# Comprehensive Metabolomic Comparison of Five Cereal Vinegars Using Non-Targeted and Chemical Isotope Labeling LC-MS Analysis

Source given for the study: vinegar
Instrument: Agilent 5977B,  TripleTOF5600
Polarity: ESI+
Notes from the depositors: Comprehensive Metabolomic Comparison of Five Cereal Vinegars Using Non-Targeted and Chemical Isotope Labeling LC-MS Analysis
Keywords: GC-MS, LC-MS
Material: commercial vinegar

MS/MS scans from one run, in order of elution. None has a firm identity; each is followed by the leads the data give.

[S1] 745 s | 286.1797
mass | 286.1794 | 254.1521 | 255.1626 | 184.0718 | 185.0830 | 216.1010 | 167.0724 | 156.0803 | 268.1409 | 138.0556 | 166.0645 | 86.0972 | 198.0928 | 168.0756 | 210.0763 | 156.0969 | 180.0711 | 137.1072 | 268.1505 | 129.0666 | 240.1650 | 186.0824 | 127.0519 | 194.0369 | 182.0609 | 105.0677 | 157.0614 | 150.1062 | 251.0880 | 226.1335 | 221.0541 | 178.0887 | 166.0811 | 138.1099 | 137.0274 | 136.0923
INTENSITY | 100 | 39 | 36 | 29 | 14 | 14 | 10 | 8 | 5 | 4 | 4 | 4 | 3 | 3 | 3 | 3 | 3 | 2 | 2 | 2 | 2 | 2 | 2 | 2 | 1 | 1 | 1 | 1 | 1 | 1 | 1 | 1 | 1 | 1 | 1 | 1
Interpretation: Small ions: 137.1072 C8H13N2+, 86.0972 C5H12N+.

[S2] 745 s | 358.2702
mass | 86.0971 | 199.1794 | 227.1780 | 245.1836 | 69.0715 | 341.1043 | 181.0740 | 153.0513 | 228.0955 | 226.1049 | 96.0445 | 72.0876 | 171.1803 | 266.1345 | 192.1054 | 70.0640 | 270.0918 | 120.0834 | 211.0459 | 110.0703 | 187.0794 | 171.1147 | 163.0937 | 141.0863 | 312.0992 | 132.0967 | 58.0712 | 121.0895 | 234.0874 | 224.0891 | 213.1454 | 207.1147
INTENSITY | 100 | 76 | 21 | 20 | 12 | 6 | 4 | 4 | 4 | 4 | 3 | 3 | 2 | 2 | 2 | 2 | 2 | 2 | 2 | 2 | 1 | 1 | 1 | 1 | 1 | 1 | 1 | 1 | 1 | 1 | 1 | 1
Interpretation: Likely formula C18H35N3O4 ([M+H]+, ion C18H36N3O4+).
Candidates for C18H35N3O4 [M+H]+, with the chance of each: 15% Leu-leu-leu, CC(C)CC(N)C(=O)NC(CC(C)C)C(=O)NC(CC(C)C)C(=O)O; 4% Ile-Ile-Ile, CCC(C)C(N)C(=O)NC(C(=O)NC(C(=O)O)C(C)CC)C(C)CC; 81% none of these

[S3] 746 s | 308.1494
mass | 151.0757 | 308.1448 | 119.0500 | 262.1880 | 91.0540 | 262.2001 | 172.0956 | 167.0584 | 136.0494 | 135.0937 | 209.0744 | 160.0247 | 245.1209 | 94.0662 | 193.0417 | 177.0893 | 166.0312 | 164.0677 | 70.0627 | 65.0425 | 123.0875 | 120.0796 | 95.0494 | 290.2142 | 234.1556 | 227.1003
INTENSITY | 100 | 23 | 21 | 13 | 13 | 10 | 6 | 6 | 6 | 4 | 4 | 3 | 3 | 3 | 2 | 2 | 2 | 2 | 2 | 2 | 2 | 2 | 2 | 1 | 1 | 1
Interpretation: Ion formula probably C16H22NO5+. This scan alone may not settle the call.

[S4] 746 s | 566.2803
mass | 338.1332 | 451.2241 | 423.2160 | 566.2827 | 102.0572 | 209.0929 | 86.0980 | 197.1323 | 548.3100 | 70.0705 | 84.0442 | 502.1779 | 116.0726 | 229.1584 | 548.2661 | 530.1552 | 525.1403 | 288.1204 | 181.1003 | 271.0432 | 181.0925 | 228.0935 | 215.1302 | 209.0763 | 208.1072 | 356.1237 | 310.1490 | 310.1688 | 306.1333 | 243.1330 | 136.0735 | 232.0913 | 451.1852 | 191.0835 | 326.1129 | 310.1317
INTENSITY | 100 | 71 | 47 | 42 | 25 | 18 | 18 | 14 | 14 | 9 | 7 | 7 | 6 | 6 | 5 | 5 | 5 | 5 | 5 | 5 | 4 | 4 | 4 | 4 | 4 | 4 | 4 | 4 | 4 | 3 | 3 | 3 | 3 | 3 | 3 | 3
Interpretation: Small ions: 84.0442 C4H6NO+.

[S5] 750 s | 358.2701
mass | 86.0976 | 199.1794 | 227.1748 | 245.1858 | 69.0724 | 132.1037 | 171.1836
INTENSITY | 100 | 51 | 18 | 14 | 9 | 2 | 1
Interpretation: Fragments: 227.1748 C12H23N2O2+, 199.1794 C11H23N2O+, 86.0976 C5H12N+. Likely formula C18H35N3O4 ([M+H]+, ion C18H36N3O4+).
Candidates for C18H35N3O4 [M+H]+, with the chance of each: 15% Leu-leu-leu, CC(C)CC(N)C(=O)NC(CC(C)C)C(=O)NC(CC(C)C)C(=O)O; 4% Ile-Ile-Ile, CCC(C)C(N)C(=O)NC(C(=O)NC(C(=O)O)C(C)CC)C(C)CC; 81% none of these

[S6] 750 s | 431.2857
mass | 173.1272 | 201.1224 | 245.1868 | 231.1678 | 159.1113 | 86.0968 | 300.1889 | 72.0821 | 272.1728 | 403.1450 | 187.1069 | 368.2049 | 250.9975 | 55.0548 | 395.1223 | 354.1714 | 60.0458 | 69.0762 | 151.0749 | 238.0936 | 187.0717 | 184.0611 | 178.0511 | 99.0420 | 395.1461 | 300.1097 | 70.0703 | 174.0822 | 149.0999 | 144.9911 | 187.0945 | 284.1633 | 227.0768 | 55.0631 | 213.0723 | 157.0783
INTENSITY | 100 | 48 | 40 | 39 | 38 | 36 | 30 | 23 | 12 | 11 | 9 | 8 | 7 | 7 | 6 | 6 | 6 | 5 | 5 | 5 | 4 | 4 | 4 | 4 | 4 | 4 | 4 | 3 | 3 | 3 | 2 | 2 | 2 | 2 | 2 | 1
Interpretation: Ion formula probably C20H39N4O6+.

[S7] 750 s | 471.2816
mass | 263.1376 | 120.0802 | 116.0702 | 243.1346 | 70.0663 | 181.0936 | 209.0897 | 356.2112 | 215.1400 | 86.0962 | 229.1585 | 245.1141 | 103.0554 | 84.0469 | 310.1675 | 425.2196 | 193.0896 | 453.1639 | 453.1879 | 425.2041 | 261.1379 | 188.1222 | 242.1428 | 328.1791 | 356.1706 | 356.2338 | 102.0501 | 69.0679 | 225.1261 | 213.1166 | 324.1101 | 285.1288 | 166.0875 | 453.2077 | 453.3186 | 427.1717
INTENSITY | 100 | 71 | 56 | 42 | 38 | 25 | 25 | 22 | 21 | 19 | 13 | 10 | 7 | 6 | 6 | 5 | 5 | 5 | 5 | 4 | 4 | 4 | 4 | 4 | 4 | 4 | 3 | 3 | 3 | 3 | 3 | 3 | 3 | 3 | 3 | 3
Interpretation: Main product ions: 263.1376 C14H19N2O3+, 243.1346 C11H19N2O4+, 120.0802 C8H10N+, 116.0702 C5H10NO2+. Likely formula C22H38N4O7 ([M+H]+, ion C22H39N4O7+).

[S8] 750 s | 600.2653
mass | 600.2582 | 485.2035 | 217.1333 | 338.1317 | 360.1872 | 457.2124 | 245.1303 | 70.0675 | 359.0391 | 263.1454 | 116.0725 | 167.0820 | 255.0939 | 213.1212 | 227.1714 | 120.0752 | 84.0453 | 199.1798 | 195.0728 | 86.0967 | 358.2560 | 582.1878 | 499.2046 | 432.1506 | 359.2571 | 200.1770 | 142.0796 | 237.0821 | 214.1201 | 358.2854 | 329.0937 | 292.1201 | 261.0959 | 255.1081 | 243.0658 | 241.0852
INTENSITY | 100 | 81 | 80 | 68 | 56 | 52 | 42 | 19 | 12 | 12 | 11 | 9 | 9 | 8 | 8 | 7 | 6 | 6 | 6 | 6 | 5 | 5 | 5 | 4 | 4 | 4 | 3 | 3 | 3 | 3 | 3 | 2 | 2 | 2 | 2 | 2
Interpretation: Small ions: 86.0967 C5H12N+, 84.0453 C4H6NO+.

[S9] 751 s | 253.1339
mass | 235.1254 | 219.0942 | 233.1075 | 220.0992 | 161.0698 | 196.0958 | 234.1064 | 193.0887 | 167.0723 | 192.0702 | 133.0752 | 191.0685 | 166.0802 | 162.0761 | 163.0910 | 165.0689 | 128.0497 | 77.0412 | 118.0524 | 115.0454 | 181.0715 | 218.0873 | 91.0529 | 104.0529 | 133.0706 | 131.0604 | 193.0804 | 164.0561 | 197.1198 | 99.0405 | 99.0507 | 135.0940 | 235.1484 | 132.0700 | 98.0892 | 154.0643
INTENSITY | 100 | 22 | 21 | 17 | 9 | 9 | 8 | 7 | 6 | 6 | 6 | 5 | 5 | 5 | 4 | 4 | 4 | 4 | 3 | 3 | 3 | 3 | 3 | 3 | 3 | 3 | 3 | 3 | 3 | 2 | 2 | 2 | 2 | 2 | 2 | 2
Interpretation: Neutral losses: H2O to 235.1254. Ion formula probably C16H17N2O+. This scan alone may not settle the call.

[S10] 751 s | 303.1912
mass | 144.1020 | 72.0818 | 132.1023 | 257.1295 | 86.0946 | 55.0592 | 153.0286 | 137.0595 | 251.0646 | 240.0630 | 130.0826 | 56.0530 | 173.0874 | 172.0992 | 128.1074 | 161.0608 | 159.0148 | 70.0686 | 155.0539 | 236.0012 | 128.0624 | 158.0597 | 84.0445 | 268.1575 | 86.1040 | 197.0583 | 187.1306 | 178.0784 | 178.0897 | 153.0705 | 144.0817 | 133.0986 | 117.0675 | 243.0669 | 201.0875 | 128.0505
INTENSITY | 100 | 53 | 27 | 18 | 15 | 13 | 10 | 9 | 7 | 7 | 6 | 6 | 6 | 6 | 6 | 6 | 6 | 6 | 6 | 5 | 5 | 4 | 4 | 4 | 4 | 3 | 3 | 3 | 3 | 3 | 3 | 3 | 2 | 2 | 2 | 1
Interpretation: Likely formula C14H26N2O5 ([M+H]+, ion C14H27N2O5+). Likely class: Carboxylic acids and derivatives.

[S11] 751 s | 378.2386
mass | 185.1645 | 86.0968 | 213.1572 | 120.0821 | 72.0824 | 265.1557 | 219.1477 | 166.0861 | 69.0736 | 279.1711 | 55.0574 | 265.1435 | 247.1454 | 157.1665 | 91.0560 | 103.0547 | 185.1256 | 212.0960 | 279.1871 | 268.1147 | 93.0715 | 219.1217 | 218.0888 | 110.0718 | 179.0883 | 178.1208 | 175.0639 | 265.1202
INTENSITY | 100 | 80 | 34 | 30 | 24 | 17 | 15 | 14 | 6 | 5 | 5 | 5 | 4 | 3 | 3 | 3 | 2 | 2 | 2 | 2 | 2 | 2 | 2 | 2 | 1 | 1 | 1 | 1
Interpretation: Tentatively Ile-Val-Phe, CCC(C)C(N)C(=O)NC(C(=O)NC(Cc1ccccc1)C(=O)O)C(C)C or a related isomer (C20H31N3O4, [M+H]+).
Candidates for C20H31N3O4 [M+H]+, with the chance of each: 44% Ile-Val-Phe, CCC(C)C(N)C(=O)NC(C(=O)NC(Cc1ccccc1)C(=O)O)C(C)C; 4% Leu-Val-Phe, CC(C)CC(N)C(=O)NC(C(=O)NC(Cc1ccccc1)C(=O)O)C(C)C; 3% Val-Ile-Phe, CCC(C)C(NC(=O)C(N)C(C)C)C(=O)NC(Cc1ccccc1)C(=O)O; 49% none of these

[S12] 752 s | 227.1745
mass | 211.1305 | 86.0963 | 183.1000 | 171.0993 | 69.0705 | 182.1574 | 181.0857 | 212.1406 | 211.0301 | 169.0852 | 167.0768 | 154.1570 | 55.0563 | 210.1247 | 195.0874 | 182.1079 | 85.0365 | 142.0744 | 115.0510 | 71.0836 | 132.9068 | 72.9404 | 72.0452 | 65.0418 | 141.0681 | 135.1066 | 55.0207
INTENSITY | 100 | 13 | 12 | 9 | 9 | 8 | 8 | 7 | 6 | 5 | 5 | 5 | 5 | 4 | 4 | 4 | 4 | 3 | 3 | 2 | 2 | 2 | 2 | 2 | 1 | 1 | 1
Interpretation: Ion formula probably C12H23N2O2+. This ion alone may not settle the call. Much of the strong signal is not assigned to this ion.

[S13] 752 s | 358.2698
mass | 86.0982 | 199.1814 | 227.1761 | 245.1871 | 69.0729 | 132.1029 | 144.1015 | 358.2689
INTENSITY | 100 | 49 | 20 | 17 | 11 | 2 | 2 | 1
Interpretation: The ion is C18H36N3O4+. Much of the strong signal is not assigned to this ion.

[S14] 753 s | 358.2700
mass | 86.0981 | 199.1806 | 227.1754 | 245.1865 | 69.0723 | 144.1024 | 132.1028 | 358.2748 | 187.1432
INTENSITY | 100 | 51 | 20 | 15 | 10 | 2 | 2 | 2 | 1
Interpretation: The ion is C18H36N3O4+. Much of the strong signal is not assigned to this ion.

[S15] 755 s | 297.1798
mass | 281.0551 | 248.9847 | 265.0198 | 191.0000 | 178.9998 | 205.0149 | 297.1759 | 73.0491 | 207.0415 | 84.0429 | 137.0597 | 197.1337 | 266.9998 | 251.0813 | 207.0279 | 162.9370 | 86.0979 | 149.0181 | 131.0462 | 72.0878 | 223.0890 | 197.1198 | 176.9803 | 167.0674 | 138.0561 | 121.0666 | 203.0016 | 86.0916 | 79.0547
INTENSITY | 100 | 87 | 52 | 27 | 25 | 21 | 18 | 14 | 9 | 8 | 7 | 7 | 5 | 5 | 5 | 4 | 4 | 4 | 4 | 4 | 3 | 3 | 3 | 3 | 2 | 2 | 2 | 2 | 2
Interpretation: Likely siloxane background ion.
